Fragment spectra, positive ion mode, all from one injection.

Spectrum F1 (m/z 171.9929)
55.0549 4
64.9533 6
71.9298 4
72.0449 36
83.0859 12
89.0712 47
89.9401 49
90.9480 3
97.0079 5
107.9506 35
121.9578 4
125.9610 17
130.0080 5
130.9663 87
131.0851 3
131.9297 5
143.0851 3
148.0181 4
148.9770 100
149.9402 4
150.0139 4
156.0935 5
Reads as inorganic or metal-containing ion. Retention 168 s.

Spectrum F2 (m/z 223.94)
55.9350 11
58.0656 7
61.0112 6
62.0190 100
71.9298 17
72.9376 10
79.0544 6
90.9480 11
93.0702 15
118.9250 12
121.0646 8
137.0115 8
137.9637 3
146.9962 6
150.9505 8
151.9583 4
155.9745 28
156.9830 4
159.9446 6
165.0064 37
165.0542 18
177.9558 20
Not annotated. Retention 168 s.

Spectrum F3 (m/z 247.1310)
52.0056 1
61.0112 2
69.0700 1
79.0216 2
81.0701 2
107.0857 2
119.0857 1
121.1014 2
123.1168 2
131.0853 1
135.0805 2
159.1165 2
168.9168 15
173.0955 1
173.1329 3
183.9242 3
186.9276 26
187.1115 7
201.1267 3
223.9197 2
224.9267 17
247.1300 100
Reads as inorganic or metal-containing ion. A better scan would help confirm this. Retention 169 s.

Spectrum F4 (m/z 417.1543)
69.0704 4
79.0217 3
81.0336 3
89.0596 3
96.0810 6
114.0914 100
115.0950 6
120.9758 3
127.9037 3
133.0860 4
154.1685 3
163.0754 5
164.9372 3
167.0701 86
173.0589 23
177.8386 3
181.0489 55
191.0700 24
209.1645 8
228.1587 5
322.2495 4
Low-mass fragments fit 114.0914 C6H12NO+, 96.0810 C6H10N+. Retention 169 s.

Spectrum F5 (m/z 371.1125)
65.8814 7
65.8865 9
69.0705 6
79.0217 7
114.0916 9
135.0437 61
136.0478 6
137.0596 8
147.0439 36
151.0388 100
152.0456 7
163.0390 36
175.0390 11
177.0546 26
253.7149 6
Low-mass fragments fit 152.0456 C6H6N3O2+, 114.0916 C6H12NO+, 69.0705 C5H9+. Retention 169 s.

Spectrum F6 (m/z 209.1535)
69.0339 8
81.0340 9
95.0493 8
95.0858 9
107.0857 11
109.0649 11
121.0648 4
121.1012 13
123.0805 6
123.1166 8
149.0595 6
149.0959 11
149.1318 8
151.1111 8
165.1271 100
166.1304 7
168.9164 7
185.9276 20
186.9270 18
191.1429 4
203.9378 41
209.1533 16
Low-mass fragments fit 123.1166 C9H15+, 123.0805 C8H11O+, 109.0649 C7H9O+, 107.0857 C8H11+, 95.0858 C7H11+, 95.0493 C6H7O+, 81.0340 C5H5O+, 69.0339 C4H5O+. Retention 170 s.

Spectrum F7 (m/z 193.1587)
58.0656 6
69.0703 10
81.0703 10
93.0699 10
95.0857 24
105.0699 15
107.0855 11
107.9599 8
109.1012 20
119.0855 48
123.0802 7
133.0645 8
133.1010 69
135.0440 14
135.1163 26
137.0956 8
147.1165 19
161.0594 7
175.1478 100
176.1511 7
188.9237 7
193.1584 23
Low-mass fragments fit 133.1010 C10H13+, 119.0855 C9H11+, 109.1012 C8H13+, 107.0855 C8H11+, 105.0699 C8H9+, 95.0857 C7H11+, 93.0699 C7H9+, 81.0703 C6H9+, 69.0703 C5H9+. Retention 170 s.

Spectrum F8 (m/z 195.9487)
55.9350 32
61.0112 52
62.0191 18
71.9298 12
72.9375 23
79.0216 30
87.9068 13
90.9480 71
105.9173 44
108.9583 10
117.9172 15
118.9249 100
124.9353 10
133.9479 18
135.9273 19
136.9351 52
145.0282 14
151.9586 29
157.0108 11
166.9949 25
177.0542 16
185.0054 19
Reads as inorganic or metal-containing ion. Retention 171 s.

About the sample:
Organism or sample type: Euphorbiaceae
Mass spectrometer: Q-Exactive Plus
Preparation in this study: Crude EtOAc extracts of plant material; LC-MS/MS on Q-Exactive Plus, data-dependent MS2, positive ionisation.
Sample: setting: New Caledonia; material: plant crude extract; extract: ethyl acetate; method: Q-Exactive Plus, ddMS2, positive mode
Title: New Caledonian Euphorbiaceae part2
